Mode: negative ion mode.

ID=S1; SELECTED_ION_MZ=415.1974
59.0138  100 C2H3O2-
87.0089  32 C3H3O3-
380.2334  17
Annotation: Ion formula probably C20H31O9-. (p = 0.64) The spectrum may be mixed. Observed at 970 s. Collision energy 30.

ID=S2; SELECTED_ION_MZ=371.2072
59.0139  100 C2H3O2-
87.0089  31 C3H3O3-
152.1620  24
200.0482  26 C12H8O3-•
353.2715  31
Annotation: Ion formula probably C19H31O7-. (p = 0.87) The spectrum may be mixed. Observed at 971 s. Collision energy 30.

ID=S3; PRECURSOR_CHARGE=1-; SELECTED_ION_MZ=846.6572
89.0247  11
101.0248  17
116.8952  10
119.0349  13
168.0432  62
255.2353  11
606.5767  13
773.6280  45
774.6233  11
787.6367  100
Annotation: Ion formula probably C47H90NO11-. What was isolated is the M+2 isotope of that ion. Observed at 971 s. Collision energy 30.

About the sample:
Source: Caenorhabditis elegans
Instrument: Thermo Orbitrap ID-X Tribrid
Sample metadata: time: day 1 adult; material: whole worms (day 1 adults); medium: NGM plates with OP50, 51 mM NaCl; genotype: wild type; method: negative mode lipidomics, C18; chromatography: Reversed phase; Thermo Accucore Vanquish C18+ UHPLC (100 x 2.1mm, 1.5um)
Data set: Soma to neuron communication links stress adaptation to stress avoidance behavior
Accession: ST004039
